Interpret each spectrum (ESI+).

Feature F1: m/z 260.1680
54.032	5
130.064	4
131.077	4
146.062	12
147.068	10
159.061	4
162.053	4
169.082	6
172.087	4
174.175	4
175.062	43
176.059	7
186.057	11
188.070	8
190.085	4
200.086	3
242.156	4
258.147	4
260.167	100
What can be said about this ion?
C16H22NO2+; most likely C16H21NO2 as [M+H]+. No structure assigned. Confidence 0.74. RT 373 s.
Chance of each structure for C16H21NO2 [M+H]+: 0.37 2-heptyl-3-hydroxy-4(1H)-Quinolone, CCCCCCCc1nc2ccccc2c(O)c1O; 0.63 not listed
Peak assignments: 130.064 C9H8N+; 146.062 C9H8NO+; 162.053 C9H8NO2+; 188.070 C11H10NO2+; 190.085 C11H12NO2+; 242.156 C16H20NO+; 260.167 C16H22NO2+ precursor

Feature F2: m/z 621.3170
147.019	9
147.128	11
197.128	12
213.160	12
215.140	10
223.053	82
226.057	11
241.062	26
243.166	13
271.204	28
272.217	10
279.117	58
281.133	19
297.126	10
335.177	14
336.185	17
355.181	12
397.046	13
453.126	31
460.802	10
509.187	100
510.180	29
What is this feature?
C33H51O7P2+; most likely C33H50O7P2 as [M+H]+. No structure assigned. This scan alone may not settle the call. Confidence 0.79. RT 423 s.
Chance of each structure for C33H50O7P2 [M+H]+: 0.10 CC(C)(C)c1ccc(OP2OCC3(CO2)COP(=O)(Oc2ccc(C(C)(C)C)cc2C(C)(C)C)OC3)c(C(C)(C)C)c1; 0.90 not listed
Peak assignments: 147.019 C5H8O3P+; 241.062 C11H14O4P+; 271.204 C19H27O+; 453.126 C21H27O7P2+; 509.187 C25H35O7P2+

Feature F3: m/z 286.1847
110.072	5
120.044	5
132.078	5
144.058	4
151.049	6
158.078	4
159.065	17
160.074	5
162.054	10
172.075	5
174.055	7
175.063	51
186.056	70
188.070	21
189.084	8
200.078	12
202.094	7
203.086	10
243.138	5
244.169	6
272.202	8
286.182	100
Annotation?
Probably not a sample metabolite as such: calcium adduct ion, CaC15H29NNa+. This scan alone may not settle the call. Confidence 0.67. RT 377 s.

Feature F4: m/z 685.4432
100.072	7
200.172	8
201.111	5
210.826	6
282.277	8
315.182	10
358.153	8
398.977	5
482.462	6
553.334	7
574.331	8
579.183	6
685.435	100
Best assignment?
Ion formula probably C42H63NaO4P+. Another ion of the same compound would help confirm this. RT 368 s.

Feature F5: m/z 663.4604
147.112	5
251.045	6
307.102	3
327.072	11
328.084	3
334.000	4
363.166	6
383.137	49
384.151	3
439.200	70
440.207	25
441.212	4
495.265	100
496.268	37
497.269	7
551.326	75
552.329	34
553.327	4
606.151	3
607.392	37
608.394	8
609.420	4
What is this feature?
Tentatively Tris(2,4-di-tert-butylphenyl)phosphate, CC(C)(C)c1ccc(OP(=O)(Oc2ccc(C(C)(C)C)cc2C(C)(C)C)Oc2ccc(C(C)(C)C)cc2C(C)(C)C)c(C(C)(C)C)c1 (C42H63O4P, [M+H]+). This scan alone may not settle the call. Confidence 0.62. RT 385 s.
Chance of each structure for C42H63O4P [M+H]+: 0.62 Tris(2,4-di-tert-butylphenyl)phosphate, CC(C)(C)c1ccc(OP(=O)(Oc2ccc(C(C)(C)C)cc2C(C)(C)C)Oc2ccc(C(C)(C)C)cc2C(C)(C)C)c(C(C)(C)C)c1; 0.03 tris(2,5-ditert-butylphenyl) phosphate, CC(C)(C)c1ccc(C(C)(C)C)c(OP(=O)(Oc2cc(C(C)(C)C)ccc2C(C)(C)C)Oc2cc(C(C)(C)C)ccc2C(C)(C)C)c1; 0.03 tris(2,6-ditert-butylphenyl) phosphate, CC(C)(C)c1cccc(C(C)(C)C)c1OP(=O)(Oc1c(C(C)(C)C)cccc1C(C)(C)C)Oc1c(C(C)(C)C)cccc1C(C)(C)C; 0.32 not listed
Peak assignments: 251.045 C12H12O4P+; 383.137 C22H24O4P+; 439.200 C26H32O4P+; 495.265 C30H40O4P+; 551.326 C34H48O4P+; 607.392 C38H56O4P+

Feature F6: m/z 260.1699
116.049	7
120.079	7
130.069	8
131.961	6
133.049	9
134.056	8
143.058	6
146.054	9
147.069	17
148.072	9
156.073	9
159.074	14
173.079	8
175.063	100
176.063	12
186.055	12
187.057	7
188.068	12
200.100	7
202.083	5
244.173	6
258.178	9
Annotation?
Probably not a sample metabolite as such: calcium adduct ion, CaC15H26N+. This scan alone may not settle the call. Confidence 0.76. RT 352 s.

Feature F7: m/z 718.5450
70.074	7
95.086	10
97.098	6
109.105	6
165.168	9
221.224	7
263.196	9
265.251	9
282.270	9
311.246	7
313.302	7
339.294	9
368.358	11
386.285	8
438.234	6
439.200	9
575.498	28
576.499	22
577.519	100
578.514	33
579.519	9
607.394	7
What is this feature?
C39H77NO8P+; most likely C39H76NO8P as [M+H]+. No structure assigned. Confidence 0.82. RT 415 s.
Peak assignments: 95.086 C7H11+; 221.224 C16H29+; 265.251 C18H33O+; 576.499 C36H66NO4+; 577.519 C37H69O4+; 578.514 C36H68NO4+

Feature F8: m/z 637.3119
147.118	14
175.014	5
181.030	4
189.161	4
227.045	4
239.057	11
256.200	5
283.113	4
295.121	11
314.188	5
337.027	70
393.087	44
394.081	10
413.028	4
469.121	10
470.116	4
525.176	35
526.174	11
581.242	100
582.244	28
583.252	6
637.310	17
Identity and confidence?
Ion formula probably C33H51O8P2+. Confidence 0.58. RT 372 s.
Chance of each structure for C33H50O8P2 [M+H]+: 0.47 CC(C)(C)c1ccc(OP2(=O)OCC3(CO2)COP(=O)(Oc2ccc(C(C)(C)C)cc2C(C)(C)C)OC3)c(C(C)(C)C)c1; 0.53 not listed
Peak assignments: 147.118 C11H15+; 175.014 C6H8O4P+; 393.087 C15H23O8P2+; 469.121 C21H27O8P2+; 525.176 C25H35O8P2+; 581.242 C29H43O8P2+; 583.252 C29H45O8P2+; 637.310 C33H51O8P2+ precursor

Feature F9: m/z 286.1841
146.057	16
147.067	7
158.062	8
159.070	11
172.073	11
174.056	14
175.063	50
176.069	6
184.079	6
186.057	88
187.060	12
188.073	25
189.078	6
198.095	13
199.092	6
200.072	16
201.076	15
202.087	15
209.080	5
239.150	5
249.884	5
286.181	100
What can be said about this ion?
Probably not a sample metabolite as such: calcium adduct ion, CaC15H29NNa+. Confidence 0.79. RT 348 s.

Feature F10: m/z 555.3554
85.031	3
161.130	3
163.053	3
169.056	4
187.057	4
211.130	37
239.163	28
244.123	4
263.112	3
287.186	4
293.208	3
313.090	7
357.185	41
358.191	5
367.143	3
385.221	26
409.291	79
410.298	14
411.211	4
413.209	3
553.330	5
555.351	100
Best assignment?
[M+Na]+ of C28H52O9; a weak lead is CCCCCCCCCC(CC(=O)O)OC(=O)CC(CCCCCCC)OC1OC(C)C(O)C(O)C1O or something close to it. Confidence 0.51. RT 344 s.
Chance of each structure for C28H52O9 [M+Na]+: 0.41 CCCCCCCCCC(CC(=O)O)OC(=O)CC(CCCCCCC)OC1OC(C)C(O)C(O)C1O; 0.14 CCCCCCCCCC(CC(=O)OC(CCCCCCC)CC(=O)O)OC1OC(C)C(O)C(O)C1O; 0.45 not listed
Peak assignments: 187.057 C6H12NaO5+; 211.130 C10H20NaO3+; 313.090 C12H18NaO8+; 357.185 C16H30NaO7+; 409.291 C22H42NaO5+; 555.351 C28H52NaO9+ precursor

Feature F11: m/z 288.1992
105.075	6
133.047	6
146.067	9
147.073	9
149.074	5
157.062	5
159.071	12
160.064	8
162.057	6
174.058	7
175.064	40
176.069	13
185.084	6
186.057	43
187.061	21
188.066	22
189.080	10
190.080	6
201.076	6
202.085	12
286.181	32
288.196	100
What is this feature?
Probably not a sample metabolite as such: magnesium adduct ion, MgC14H29N2ONa+. Confidence 0.58. RT 419 s.

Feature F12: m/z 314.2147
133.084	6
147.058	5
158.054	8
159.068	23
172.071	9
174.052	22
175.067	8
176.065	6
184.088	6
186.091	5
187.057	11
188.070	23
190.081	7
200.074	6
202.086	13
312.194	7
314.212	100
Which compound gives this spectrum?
C20H28NO2+; most likely C20H27NO2 as [M+H]+. No structure assigned. RT 365 s.

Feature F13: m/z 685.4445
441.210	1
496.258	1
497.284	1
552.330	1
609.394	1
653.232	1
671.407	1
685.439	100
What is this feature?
Ion formula probably C42H63NaO4P+. Another ion of the same compound would help confirm this. RT 416 s.

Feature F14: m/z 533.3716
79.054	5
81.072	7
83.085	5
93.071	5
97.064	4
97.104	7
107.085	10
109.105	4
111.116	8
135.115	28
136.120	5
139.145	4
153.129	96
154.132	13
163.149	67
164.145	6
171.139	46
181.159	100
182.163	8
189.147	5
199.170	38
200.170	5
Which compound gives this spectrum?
[M+H]+ of C28H52O9; a weak lead is CCCCCCCCCC(CC(=O)OC(CCCCCCC)CC(=O)O)OC1OC(C)C(O)C(O)C1O or something close to it. Confidence 0.52. RT 344 s.
Chance of each structure for C28H52O9 [M+H]+: 0.26 CCCCCCCCCC(CC(=O)OC(CCCCCCC)CC(=O)O)OC1OC(C)C(O)C(O)C1O; 0.18 CCCCCCCCCC(CC(=O)O)OC(=O)CC(CCCCCCC)OC1OC(C)C(O)C(O)C1O; 0.56 not listed
Peak assignments: 79.054 C6H7+; 81.072 C6H9+; 83.085 C6H11+; 93.071 C7H9+; 107.085 C8H11+; 111.116 C8H15+; 135.115 C10H15+; 153.129 C10H17O+; 163.149 C12H19+; 171.139 C10H19O2+; 181.159 C12H21O+; 189.147 C10H21O3+; 199.170 C12H23O2+

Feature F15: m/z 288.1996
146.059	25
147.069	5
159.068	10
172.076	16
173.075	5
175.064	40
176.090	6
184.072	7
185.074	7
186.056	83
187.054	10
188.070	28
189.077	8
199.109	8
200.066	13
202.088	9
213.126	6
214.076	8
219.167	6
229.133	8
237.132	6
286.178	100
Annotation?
Probably not a sample metabolite as such: calcium adduct ion, CaC17H30N+. Confidence 0.56. RT 396 s.

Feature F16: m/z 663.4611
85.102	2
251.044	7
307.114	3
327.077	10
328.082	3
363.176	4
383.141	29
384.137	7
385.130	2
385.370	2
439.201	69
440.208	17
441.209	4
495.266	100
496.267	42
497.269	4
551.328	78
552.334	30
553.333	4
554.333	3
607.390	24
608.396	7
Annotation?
[M+H]+ of C42H63O4P, probably Tris(2,4-di-tert-butylphenyl)phosphate, CC(C)(C)c1ccc(OP(=O)(Oc2ccc(C(C)(C)C)cc2C(C)(C)C)Oc2ccc(C(C)(C)C)cc2C(C)(C)C)c(C(C)(C)C)c1. Class: Organic phosphoric acids and derivatives. Confidence 0.84. RT 406 s.
Chance of each structure for C42H63O4P [M+H]+: 0.84 Tris(2,4-di-tert-butylphenyl)phosphate, CC(C)(C)c1ccc(OP(=O)(Oc2ccc(C(C)(C)C)cc2C(C)(C)C)Oc2ccc(C(C)(C)C)cc2C(C)(C)C)c(C(C)(C)C)c1; 0.16 not listed
Peak assignments: 251.044 C12H12O4P+; 383.141 C22H24O4P+; 439.201 C26H32O4P+; 495.266 C30H40O4P+; 551.328 C34H48O4P+; 607.390 C38H56O4P+

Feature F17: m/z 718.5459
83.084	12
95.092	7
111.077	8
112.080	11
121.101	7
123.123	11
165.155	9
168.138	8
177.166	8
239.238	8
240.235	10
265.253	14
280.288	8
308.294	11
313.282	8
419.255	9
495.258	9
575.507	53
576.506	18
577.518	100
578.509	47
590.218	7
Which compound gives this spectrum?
Ion formula probably C39H77NO8P+. This scan alone may not settle the call. Confidence 0.86. RT 392 s.
Peak assignments: 83.084 C6H11+; 121.101 C9H13+; 168.138 C10H18NO+; 177.166 C13H21+; 239.238 C16H31O+; 240.235 C15H30NO+; 265.253 C18H33O+; 308.294 C20H38NO+; 419.255 C21H40O6P+; 575.507 C37H67O4+; 576.506 C33H71NO4P+; 577.518 C37H69O4+

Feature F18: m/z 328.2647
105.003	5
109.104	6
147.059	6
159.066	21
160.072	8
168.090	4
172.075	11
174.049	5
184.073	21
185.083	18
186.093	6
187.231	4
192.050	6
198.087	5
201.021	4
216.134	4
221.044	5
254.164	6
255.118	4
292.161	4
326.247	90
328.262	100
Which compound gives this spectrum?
The ion is C22H34NO+. RT 346 s.

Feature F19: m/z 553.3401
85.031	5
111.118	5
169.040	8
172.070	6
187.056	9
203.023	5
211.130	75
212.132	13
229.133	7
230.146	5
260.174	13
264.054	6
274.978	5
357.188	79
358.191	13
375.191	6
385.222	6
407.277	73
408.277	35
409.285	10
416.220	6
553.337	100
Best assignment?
C28H50NaO9+; most likely C28H50O9 as [M+Na]+. No structure assigned. This scan alone may not settle the call. Confidence 0.90. RT 333 s.
Chance of each structure for C28H50O9 [M+Na]+: 0.16 CCCCCCC=CCC(CC(=O)OC(CCCCCCC)CC(=O)O)OC1OC(C)C(O)C(O)C1O; 0.05 CCCCCCCC=CC(CC(=O)O)OC(=O)CC(CCCCCCC)OC1OC(C)C(O)C(O)C1O (in silico); 0.79 not listed
Peak assignments: 111.118 C8H15+; 187.056 C6H12NaO5+; 211.130 C10H20NaO3+; 407.277 C22H40NaO5+; 553.337 C28H50NaO9+ precursor

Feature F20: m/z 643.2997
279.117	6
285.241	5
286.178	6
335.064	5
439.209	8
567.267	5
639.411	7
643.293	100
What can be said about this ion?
Ion formula probably C33H50NaO7P2+. Another ion of the same compound would help confirm this. RT 422 s.

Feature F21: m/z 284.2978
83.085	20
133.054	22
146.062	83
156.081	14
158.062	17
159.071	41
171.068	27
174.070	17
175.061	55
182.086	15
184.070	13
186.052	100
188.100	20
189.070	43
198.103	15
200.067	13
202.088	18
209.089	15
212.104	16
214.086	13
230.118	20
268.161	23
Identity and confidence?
Ion formula probably C18H38NO+. This scan alone may not settle the call. Much of the strong signal is not assigned to this ion. RT 398 s.

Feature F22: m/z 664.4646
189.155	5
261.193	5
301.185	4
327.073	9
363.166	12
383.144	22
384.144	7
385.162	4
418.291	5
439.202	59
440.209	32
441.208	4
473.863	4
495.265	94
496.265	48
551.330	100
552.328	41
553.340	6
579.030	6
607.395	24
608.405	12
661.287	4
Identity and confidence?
Tentatively Tris(2,4-di-tert-butylphenyl)phosphate, CC(C)(C)c1ccc(OP(=O)(Oc2ccc(C(C)(C)C)cc2C(C)(C)C)Oc2ccc(C(C)(C)C)cc2C(C)(C)C)c(C(C)(C)C)c1 (C42H63O4P, [M+H]+). The selected precursor is its M+1 isotope peak. Confidence 0.65. RT 373 s.

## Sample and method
Source: Pseudomonas aeruginosa
Mass spectrometer: microTOF LC
Strain: PA14
Genotype: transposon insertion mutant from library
Extract: ethyl acetate/methanol
Study: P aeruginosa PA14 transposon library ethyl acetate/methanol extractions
Tags: proteomics
Repository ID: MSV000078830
